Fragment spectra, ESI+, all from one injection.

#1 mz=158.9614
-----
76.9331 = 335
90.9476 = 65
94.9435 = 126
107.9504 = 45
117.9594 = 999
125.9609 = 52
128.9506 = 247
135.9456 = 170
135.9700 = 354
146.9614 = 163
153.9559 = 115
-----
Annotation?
Likely inorganic or metal-containing ion. (p = 0.80). Eluted at 589 s.

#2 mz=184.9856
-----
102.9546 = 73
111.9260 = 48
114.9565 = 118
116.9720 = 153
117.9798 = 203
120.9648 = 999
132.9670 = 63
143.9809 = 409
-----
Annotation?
Likely inorganic or metal-containing ion. (p = 0.80). Eluted at 544 s.

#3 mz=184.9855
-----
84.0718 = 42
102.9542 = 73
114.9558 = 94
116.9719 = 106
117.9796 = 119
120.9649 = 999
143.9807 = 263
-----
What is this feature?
Likely inorganic or metal-containing ion. (p = 0.80). Eluted at 564 s.

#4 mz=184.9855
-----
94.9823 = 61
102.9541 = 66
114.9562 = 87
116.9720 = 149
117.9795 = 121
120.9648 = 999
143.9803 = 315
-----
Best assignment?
Likely inorganic or metal-containing ion. (p = 0.80). Eluted at 528 s.

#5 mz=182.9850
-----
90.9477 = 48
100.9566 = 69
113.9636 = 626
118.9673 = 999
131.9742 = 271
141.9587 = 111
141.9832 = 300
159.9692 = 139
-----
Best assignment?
Likely inorganic or metal-containing ion. (p = 0.80). Eluted at 585 s.

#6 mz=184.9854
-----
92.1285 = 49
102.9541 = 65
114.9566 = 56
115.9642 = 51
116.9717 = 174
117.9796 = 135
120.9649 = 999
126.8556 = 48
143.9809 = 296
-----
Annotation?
Likely inorganic or metal-containing ion. (p = 0.80). Eluted at 574 s.

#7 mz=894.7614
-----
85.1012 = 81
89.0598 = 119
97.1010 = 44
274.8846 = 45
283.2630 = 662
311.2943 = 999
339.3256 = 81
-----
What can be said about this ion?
No confident formula. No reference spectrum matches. Eluted at 519 s.

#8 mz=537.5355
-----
281.2950 = 240 C18H37N2+
282.2791 = 999 C18H36NO+
299.3055 = 141 C18H39N2O+
537.5361 = 51 C34H69N2O2+ (precursor)
-----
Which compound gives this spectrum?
Likely N-[2-(hexadecanoylamino)ethyl]hexadecanamide, CCCCCCCCCCCCCCCC(=O)NCCNC(=O)CCCCCCCCCCCCCCC or a close isomer (C34H68N2O2, [M+H]+). Class: Fatty Acyls. (p = 0.73). Eluted at 533 s.
Chance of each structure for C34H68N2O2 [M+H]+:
73% N-[2-(hexadecanoylamino)ethyl]hexadecanamide, CCCCCCCCCCCCCCCC(=O)NCCNC(=O)CCCCCCCCCCCCCCC
4% 2-hexyl-N-[2-(2-hexyldecanoylamino)ethyl]decanamide, CCCCCCCCC(CCCCCC)C(=O)NCCNC(=O)C(CCCCCC)CCCCCCCC
23% none of these

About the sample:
Instrument: Q Exactive
Run type: blank
Dataset: Homechem LCMS data
Accession: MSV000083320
